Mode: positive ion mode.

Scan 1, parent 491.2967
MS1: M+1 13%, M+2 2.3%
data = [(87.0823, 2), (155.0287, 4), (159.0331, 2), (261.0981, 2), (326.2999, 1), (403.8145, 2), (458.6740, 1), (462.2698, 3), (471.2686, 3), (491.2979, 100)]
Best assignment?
Formula: undetermined. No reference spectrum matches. Observed at 472 s. Energy setting: 15.

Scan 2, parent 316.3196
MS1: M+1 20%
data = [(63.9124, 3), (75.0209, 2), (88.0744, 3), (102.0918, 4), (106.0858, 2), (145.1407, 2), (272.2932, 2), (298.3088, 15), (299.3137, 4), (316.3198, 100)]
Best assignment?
Ion formula probably C19H42NO2+. Observed at 475 s. Energy setting: 15.

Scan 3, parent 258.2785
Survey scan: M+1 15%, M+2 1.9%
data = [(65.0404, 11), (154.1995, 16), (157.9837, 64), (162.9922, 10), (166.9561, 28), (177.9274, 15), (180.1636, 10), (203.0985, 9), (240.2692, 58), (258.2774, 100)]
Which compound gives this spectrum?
Ion formula probably C16H36NO+. Observed at 476 s. Energy setting: 15.

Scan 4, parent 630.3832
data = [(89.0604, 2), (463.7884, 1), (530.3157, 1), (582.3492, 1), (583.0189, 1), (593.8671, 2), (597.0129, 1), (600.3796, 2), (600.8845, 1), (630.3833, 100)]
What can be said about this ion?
Formula: undetermined. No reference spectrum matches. The spectrum may be mixed. Observed at 479 s. Energy setting: 15.

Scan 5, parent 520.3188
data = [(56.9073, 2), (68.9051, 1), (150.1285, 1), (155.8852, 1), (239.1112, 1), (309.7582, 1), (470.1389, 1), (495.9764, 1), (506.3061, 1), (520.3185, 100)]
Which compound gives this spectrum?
Reads as multiply charged ion. This ion alone may not settle the call. The spectrum may be mixed. Observed at 480 s. Energy setting: 15.

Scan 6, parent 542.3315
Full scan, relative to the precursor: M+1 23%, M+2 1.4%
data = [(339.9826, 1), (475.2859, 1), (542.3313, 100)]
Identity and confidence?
Reads as multiply charged ion. This ion alone may not settle the call. Observed at 481 s. Energy setting: 15.

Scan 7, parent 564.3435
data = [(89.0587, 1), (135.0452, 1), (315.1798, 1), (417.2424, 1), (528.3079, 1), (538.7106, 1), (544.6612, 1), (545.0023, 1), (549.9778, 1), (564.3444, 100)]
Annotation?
Reads as multiply charged ion. This ion alone may not settle the call. The spectrum may be mixed. Observed at 481 s. Energy setting: 15.

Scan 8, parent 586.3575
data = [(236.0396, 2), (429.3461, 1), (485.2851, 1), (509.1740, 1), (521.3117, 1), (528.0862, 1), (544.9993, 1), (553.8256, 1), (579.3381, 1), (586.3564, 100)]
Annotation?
Reads as multiply charged ion. This ion alone may not settle the call. The spectrum may be mixed. Observed at 483 s. Energy setting: 15.

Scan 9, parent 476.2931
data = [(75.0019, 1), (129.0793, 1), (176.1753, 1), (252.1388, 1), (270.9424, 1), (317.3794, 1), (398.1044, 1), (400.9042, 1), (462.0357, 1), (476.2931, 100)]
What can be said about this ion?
Reads as multiply charged ion. This ion alone may not settle the call. The spectrum may be mixed. Observed at 484 s. Energy setting: 15.

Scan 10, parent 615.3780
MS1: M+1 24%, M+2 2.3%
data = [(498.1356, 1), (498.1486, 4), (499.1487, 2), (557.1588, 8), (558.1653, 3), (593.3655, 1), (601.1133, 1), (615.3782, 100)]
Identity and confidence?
Reads as multiply charged ion. This ion alone may not settle the call. Observed at 485 s. Energy setting: 15.

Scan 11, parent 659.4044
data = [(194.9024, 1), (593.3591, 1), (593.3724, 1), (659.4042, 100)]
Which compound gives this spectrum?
Reads as multiply charged ion. This ion alone may not settle the call. The spectrum may be mixed. Observed at 486 s. Energy setting: 15.

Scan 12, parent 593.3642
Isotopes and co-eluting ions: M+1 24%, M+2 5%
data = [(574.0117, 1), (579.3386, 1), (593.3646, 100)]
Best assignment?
Reads as multiply charged ion. This ion alone may not settle the call. Observed at 489 s. Energy setting: 15.

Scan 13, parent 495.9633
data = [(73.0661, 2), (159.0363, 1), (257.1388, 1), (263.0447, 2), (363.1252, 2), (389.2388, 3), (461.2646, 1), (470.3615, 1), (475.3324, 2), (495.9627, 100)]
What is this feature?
Reads as multiply charged ion. This ion alone may not settle the call. The spectrum may be mixed. Observed at 491 s. Energy setting: 15.

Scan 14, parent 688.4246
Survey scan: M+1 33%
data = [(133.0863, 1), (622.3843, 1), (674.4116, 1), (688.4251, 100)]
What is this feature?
Reads as multiply charged ion. This ion alone may not settle the call. Observed at 494 s. Energy setting: 15.

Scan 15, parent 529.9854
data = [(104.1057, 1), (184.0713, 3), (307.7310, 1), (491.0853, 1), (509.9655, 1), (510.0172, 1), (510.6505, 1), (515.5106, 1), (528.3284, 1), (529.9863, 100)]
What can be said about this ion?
Reads as multiply charged ion. This ion alone may not settle the call. The spectrum may be mixed. Observed at 500 s. Energy setting: 15.

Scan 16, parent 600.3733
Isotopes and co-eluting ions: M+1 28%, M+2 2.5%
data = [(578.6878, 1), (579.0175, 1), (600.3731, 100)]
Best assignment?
Reads as multiply charged ion. This ion alone may not settle the call. Observed at 502 s. Energy setting: 15.

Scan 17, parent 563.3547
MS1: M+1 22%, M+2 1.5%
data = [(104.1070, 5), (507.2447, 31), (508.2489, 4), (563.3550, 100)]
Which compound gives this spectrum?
Reads as multiply charged ion. This ion alone may not settle the call. Observed at 516 s. Energy setting: 15.

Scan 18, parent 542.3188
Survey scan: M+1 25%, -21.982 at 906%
data = [(86.0966, 21, "C5H12N+"), (89.0592, 8), (104.1073, 19, "C5H14NO+"), (124.9993, 20, "C2H6O4P+"), (184.0728, 100, "C5H15NO4P+"), (483.2430, 30), (483.2542, 11, "C25H40O7P+"), (484.2541, 7), (526.3241, 16), (542.3165, 19)]
Which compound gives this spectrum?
Likely the lipid LPC 20:5 (C28H48NO7P, [M+H]+). Observed at 521 s. Energy setting: 15.

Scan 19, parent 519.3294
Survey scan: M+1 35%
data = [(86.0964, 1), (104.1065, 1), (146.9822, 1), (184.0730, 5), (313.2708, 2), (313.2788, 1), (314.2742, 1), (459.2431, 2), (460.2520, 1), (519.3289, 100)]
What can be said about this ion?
Formula: undetermined. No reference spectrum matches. Observed at 525 s. Energy setting: 15.

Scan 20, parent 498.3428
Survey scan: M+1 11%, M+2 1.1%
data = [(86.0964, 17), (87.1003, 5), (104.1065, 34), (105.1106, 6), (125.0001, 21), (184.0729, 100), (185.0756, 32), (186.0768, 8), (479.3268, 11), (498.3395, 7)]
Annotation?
Formula: undetermined. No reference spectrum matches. Observed at 537 s. Energy setting: 15.

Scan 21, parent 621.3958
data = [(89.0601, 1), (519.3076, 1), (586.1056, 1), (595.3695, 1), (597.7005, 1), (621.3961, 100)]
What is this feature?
Reads as multiply charged ion. This ion alone may not settle the call. The spectrum may be mixed. Observed at 543 s. Energy setting: 15.

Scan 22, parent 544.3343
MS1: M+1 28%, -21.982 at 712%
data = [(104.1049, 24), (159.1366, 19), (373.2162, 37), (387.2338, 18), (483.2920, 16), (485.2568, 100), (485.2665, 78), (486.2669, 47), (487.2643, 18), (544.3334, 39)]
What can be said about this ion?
Ion formula C26H52NNaO7P+; adduct and structure open. This ion alone may not settle the call. Observed at 545 s. Energy setting: 15.

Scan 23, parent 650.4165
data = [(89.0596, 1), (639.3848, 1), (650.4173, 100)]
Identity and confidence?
Reads as multiply charged ion. This ion alone may not settle the call. The spectrum may be mixed. Observed at 550 s. Energy setting: 15.

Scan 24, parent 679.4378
data = [(89.0602, 2), (121.0652, 2, "C8H9O+"), (133.0857, 2), (247.2058, 4, "C17H27O+"), (291.2306, 4), (597.3222, 4), (661.4419, 2), (661.4558, 2), (662.4532, 2), (679.4382, 100, "C36H64NaO10+ precursor")]
What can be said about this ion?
Ion formula probably C36H64NaO10+. The call may need more than this one scan. The spectrum may be mixed. Observed at 555 s. Energy setting: 15.

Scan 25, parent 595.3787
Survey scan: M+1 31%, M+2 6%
data = [(243.1205, 1, "C10H20NaO5+"), (331.1713, 1, "C14H28NaO7+"), (469.2386, 1, "C22H38NaO9+"), (509.2698, 3, "C25H42NaO9+"), (510.2719, 1), (595.3783, 100, "C31H56NaO9+ precursor")]
What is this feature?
Ion formula probably C31H56NaO9+. Observed at 557 s. Energy setting: 15.
Ranked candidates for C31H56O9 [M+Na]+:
- CCCCCCC(C)(C)c1ccc(OCCOCCOCCOCCOCCOCCOCCOCCO)cc1 (6%)
- COCCOCCOCCOCCOCCOCCOCCOCCOc1ccc(C(C)(C)CC(C)(C)C)cc1 (in silico) (4%)
- other (90%)

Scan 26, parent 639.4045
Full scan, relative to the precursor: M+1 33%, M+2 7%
data = [(199.0935, 1, "C8H16NaO4+"), (287.1454, 1), (513.2621, 1), (553.2953, 1, "C27H46NaO10+"), (639.4044, 100, "C33H60NaO10+ precursor")]
Best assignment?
Ion formula probably C33H60NaO10+. This scan alone may not settle the call. Observed at 559 s. Energy setting: 15.

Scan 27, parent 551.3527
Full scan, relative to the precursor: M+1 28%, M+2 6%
data = [(199.0950, 1, "C8H16NaO4+"), (425.2121, 1), (465.2438, 2, "C23H38NaO8+"), (466.2470, 1), (551.3525, 100, "C29H52NaO8+ precursor")]
Best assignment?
C29H52NaO8+; most likely C29H52O8 as [M+Na]+. No structure assigned. Observed at 559 s. Energy setting: 15.
Ranked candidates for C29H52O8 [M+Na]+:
- CCCCCCC(C)(C)c1ccc(OCCOCCOCCOCCOCCOCCOCCO)cc1 (46%)
- other (54%)

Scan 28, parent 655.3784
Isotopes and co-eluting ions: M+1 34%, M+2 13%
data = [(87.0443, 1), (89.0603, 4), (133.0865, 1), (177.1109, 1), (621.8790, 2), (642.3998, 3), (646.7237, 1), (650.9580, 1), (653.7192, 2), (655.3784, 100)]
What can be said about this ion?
Ion formula C33H60KO10+; adduct and structure open. This ion alone may not settle the call. Observed at 560 s. Energy setting: 15.

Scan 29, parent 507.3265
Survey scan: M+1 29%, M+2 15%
data = [(155.0677, 1, "C6H12NaO3+"), (381.1881, 1, "C18H30NaO7+"), (387.0656, 1), (507.3268, 100, "C27H48NaO7+ precursor")]
Best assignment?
C27H48NaO7+; most likely C27H48O7 as [M+Na]+. No structure assigned. This scan alone may not settle the call. Observed at 564 s. Energy setting: 15.
Ranked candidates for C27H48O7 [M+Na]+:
- CCCCCCC(C)(C)c1ccc(OCCOCCOCCOCCOCCOCCO)cc1 (13%)
- CCC(C)(CC(C)(C)C)c1ccc(OCCOCCOCCOCCOCCOCCO)cc1 (in silico) (3%)
- other (84%)

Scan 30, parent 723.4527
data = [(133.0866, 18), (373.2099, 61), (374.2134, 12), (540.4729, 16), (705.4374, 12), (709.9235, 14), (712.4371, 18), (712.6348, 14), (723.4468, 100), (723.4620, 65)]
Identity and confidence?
Formula: undetermined. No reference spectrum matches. The spectrum may be mixed. Observed at 580 s. Energy setting: 15.

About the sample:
MS platform: Waters SYNAPT G2-S
